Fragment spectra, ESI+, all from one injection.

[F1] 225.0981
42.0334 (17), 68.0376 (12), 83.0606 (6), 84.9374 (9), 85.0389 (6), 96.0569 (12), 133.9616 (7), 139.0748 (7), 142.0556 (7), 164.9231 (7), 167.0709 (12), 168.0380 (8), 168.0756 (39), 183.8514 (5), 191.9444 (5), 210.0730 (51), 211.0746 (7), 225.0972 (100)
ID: Ion C9H13N4O3+, likely [M+H]+ of C9H12N4O3; structure open.

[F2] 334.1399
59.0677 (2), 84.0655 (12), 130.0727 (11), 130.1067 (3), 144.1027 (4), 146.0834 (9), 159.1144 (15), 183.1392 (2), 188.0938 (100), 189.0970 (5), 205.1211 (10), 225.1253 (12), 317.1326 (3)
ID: Ranked ion formulas (unconfirmed): C16H20N3O5+ (score 0.36, explains 49%).

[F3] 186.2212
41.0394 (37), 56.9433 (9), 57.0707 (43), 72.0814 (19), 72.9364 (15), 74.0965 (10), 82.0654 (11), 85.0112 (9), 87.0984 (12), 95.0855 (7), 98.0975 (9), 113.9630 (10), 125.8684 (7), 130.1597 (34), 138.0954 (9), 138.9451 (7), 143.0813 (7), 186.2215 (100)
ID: Composition C12H28N+; not identified further.

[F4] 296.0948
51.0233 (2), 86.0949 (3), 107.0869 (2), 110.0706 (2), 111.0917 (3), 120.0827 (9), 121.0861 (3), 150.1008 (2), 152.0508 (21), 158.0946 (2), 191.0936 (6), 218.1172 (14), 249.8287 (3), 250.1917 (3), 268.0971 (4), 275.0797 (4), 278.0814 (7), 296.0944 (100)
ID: Low-mass fragments fit 110.0706 C5H8N3+, 51.0233 C4H3+.

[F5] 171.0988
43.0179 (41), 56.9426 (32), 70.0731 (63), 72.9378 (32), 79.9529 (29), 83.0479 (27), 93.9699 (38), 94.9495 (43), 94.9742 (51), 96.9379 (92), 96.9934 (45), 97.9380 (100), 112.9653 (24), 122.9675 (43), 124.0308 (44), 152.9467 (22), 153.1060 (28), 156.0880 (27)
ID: No confident match or formula.

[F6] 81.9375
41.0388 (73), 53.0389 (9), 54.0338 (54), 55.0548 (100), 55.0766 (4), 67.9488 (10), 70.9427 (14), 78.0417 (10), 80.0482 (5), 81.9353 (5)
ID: Not annotated.

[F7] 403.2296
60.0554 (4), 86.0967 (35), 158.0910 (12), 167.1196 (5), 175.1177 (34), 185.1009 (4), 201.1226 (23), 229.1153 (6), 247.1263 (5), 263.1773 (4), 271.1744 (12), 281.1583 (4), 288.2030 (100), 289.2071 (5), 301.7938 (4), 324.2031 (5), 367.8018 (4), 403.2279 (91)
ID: [M+H]+ of C16H30N6O6; a weak lead is Asp-Ile-Arg, CCC(C)C(NC(=O)C(N)CC(=O)O)C(=O)NC(CCCN=C(N)N)C(=O)O or something close to it. Likely class: Polypeptides.
Ranked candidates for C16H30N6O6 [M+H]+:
  aspartylleucylarginine, CC(C)CC(NC(=O)C(N)CC(=O)O)C(=O)NC(CCCN=C(N)N)C(=O)O: 18%
  Asp-Ile-Arg, CCC(C)C(NC(=O)C(N)CC(=O)O)C(=O)NC(CCCN=C(N)N)C(=O)O: 8%
  not listed: 74%
Peaks:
  86.0967 C5H12N+
  175.1177 C6H15N4O2+
  201.1226 C9H17N2O3+
  288.2030 C12H26N5O3+ (C4H5NO3 lost)
  324.2031 C15H26N5O3+ (CH5NO3 lost)
  403.2279 precursor

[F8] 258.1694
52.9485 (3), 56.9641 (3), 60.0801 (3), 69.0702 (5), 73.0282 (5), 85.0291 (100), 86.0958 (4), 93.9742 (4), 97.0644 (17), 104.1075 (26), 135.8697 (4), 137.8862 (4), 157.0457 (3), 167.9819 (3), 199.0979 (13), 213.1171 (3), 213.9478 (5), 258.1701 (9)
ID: Best ion formula, uncertain: C13H24NO4+. The call may need more than this one scan.
Peaks:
  69.0702 C5H9+ (C8H15NO4 lost)
  73.0282 C3H5O2+ (C10H19NO2 lost)
  85.0291 C4H5O2+ (C9H19NO2 lost)
  97.0644 C6H9O+ (C7H15NO3 lost)
  104.1075 C5H14NO+ (C8H10O3 lost)
  258.1701 precursor

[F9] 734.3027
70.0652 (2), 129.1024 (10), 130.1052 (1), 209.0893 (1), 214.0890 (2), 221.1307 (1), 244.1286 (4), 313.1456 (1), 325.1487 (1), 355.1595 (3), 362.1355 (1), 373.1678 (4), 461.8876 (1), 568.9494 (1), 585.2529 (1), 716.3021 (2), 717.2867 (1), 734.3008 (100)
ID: Best ion formula, uncertain: C29H48N7O13S+.
Ranked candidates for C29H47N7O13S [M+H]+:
  CSCCC(NC(=O)C(CC(=O)O)NC(=O)C(CCC(=O)O)NC(=O)C(CCCCN)NC(=O)C(N)CC(=O)O)C(=O)N1CCCC1C(=O)O (in silico): 11%
  not listed: 89%
Peaks:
  70.0652 C4H8N+
  129.1024 C6H13N2O+
  221.1307 C9H21N2O2S+
  244.1286 C10H18N3O4+
  362.1355 C18H16N7O2+
  734.3008 precursor

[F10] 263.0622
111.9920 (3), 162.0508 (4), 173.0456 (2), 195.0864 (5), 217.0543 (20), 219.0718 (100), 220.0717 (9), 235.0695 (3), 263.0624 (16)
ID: Mass differences fit CO2 to 219.0718. Ranked ion formulas (unconfirmed): C7H11N4O7+ (score 0.18, explains 31%).

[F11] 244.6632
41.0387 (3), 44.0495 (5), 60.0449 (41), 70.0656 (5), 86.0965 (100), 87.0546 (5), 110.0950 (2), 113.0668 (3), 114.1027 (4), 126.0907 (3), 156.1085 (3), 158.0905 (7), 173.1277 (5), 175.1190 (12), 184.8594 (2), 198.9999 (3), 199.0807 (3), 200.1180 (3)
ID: Unknown.

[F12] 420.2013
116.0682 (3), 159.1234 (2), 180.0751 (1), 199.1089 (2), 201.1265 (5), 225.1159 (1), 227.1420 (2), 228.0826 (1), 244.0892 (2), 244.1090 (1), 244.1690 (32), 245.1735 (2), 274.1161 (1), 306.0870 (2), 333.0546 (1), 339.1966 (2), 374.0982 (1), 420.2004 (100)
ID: Mass differences fit C6H8O6 to 244.1690. Low-mass fragments fit 159.1234 C6H15N4O+.

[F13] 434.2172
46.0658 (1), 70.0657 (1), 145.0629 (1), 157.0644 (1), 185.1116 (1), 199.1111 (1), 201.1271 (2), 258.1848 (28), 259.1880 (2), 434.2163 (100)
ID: [M+H]+ of C23H31NO7; a weak lead is dextrorphan O-glucuronide, CN1CCC23CCCCC2C1Cc1ccc(OC2OC(C(=O)O)C(O)C(O)C2O)cc13 or something close to it. Likely class: Morphinans.
Ranked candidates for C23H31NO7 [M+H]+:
  dextrorphan O-glucuronide, CN1CCC23CCCCC2C1Cc1ccc(OC2OC(C(=O)O)C(O)C(O)C2O)cc13: 67%
  C[N+]1(C2OC(C(=O)[O-])C(O)C(O)C2O)CCC23CCCCC2C1Cc1ccc(O)cc13 (in silico): 3%
  not listed: 30%
Peaks:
  201.1271 C14H17O+
  258.1848 C17H24NO+ (C6H8O6 lost)
  434.2163 precursor

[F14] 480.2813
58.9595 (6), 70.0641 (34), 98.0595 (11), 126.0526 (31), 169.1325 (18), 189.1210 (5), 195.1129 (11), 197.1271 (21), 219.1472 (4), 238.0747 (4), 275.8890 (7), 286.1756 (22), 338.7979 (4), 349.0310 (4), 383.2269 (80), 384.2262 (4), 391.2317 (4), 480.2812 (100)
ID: Ion C23H38N5O6+, likely [M+H]+ of C23H37N5O6; structure open.
Ranked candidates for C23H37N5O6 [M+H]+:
  CC(NC(=O)C(NC(=O)C1CCCN1C(=O)C1CCCN1C(=O)C1CCCN1)C(C)C)C(=O)O (in silico): 16%
  not listed: 84%
Peaks:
  70.0641 C4H8N+
  98.0595 C5H8NO+
  126.0526 C4H6N4O+•
  169.1325 C9H17N2O+
  195.1129 C10H15N2O2+
  197.1271 C10H17N2O2+
  286.1756 C13H24N3O4+ (C10H14N2O2 lost)
  383.2269 C18H31N4O5+ (C5H7NO lost)
  384.2262 C22H30N3O3+ (CH8N2O3 lost)
  391.2317 C20H31N4O4+ (C3H7NO2 lost)
  480.2812 precursor

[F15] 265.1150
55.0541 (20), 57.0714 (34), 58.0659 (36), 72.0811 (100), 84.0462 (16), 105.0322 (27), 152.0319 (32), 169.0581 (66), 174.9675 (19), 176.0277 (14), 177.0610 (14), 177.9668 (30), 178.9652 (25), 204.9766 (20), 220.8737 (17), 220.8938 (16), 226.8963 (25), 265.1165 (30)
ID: Low-mass fragments fit 72.0811 C4H10N+, 55.0541 C4H7+.

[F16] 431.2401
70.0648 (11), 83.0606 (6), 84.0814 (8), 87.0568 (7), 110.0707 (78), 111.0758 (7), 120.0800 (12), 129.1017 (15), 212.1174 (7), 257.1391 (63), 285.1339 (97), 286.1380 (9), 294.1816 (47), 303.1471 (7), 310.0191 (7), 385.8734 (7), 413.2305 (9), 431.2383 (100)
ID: [M+H]+ of C21H30N6O4; probably NCCCCC(NC(=O)C(Cc1ccccc1)NC(=O)C(N)Cc1cnc[nH]1)C(=O)O or a near isomer. Likely class: Polypeptides.
Ranked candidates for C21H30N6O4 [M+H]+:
  NCCCCC(NC(=O)C(Cc1ccccc1)NC(=O)C(N)Cc1cnc[nH]1)C(=O)O: 74%
  not listed: 26%
Peaks:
  70.0648 C4H8N+
  83.0606 C4H7N2+
  84.0814 C5H10N+
  110.0707 C5H8N3+
  120.0800 C8H10N+
  129.1017 C6H13N2O+
  212.1174 C13H14N3+
  257.1391 C14H17N4O+ (C7H14N2O3 lost)
  285.1339 C15H17N4O2+ (C6H14N2O2 lost)
  431.2383 precursor

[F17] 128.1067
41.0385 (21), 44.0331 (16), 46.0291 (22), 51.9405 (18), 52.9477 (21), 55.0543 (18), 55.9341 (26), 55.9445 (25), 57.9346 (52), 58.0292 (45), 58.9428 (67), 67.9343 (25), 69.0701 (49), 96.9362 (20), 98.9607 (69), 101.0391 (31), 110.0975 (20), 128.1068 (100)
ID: Best ion formula, uncertain: C7H14NO+. Much of the strong signal is not assigned to this ion.

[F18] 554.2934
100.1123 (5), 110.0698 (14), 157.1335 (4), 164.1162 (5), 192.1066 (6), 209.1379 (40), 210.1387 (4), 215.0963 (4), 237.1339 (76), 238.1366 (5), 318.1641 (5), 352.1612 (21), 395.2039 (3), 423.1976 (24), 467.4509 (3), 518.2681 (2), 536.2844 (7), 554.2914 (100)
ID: Ion C24H40N7O8+, likely [M+H]+ of C24H39N7O8; structure open. Likely class: Polypeptides.
Peaks:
  100.1123 C6H14N+
  157.1335 C8H17N2O+
  209.1379 C9H21O5+
  237.1339 C11H17N4O2+
  352.1612 C15H22N5O5+
  423.1976 C18H27N6O6+ (C6H13NO2 lost)
  554.2914 precursor

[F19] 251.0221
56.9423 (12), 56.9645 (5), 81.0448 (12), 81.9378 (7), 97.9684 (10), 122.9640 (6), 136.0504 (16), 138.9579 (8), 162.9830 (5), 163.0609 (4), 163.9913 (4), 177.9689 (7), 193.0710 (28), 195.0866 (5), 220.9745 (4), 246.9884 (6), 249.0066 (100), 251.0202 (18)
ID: Probably not a sample metabolite as such: iron adduct ion, FeC7H15O6+.

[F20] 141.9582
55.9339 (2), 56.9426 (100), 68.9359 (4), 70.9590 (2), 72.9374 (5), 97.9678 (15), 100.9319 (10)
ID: Reads as inorganic or metal-containing ion.

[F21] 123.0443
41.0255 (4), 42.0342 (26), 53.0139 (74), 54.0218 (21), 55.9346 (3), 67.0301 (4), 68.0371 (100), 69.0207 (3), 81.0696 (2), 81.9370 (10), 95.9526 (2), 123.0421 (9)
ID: Low-mass fragments fit 53.0139 C2HN2+, 42.0342 C2H4N+.

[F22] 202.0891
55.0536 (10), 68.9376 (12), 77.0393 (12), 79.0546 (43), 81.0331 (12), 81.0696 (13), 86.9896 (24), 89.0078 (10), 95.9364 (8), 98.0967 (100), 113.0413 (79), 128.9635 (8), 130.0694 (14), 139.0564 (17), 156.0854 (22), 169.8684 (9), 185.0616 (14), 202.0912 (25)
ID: Best ion formula, uncertain: C9H16NO2S+. Likely class: Carboxylic acids and derivatives.
Ranked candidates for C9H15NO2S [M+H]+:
  1-thia-4-azaspiro[4.5]decane-3-carboxylic acid, O=C(O)C1CSC2(CCCCC2)N1: 22%
  CC1CC1C1(C)NC(C(=O)O)CS1: 3%
  not listed: 75%
Peaks:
  55.0536 C4H7+ (C5H9NO2S lost)
  77.0393 C6H5+ (C3H11NO2S lost)
  79.0546 C6H7+ (C3H9NO2S lost)
  81.0331 C5H5O+ (C4H11NOS lost)
  81.0696 C6H9+ (C3H7NO2S lost)
  86.9896 C3H3OS+ (C6H13NO lost)
  98.0967 C6H12N+ (C3H4O2S lost)
  113.0413 C6H9S+ (C3H7NO2 lost)
  139.0564 C8H11S+ (CH5NO2 lost)
  202.0912 precursor

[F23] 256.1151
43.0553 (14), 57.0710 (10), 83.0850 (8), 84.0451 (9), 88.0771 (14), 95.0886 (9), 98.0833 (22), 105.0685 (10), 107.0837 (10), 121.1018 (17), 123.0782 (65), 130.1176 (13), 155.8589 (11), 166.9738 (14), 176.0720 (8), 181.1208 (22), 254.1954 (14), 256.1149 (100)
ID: Low-mass fragments fit 83.0850 C6H11+.

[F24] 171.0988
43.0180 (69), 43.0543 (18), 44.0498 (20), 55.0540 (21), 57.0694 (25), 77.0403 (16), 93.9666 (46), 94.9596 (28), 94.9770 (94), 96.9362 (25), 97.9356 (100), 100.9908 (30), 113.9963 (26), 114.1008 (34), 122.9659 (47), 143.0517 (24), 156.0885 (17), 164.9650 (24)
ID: Low-mass fragments fit 57.0694 C4H9+, 43.0543 C3H7+.

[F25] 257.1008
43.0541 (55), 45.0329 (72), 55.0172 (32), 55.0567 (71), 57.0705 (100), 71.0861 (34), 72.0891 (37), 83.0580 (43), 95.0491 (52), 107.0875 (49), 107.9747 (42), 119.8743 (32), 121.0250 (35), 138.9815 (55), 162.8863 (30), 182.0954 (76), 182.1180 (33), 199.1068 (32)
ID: Low-mass fragments fit 95.0491 C6H7O+, 55.0172 C3H3O+, 45.0329 C2H5O+, 43.0541 C3H7+.

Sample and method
Organism: Homo sapiens
MS platform: 6545 Q-TOF LC/MS
Dataset: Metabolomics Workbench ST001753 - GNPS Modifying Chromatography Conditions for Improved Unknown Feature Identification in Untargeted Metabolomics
Tags: GNPS
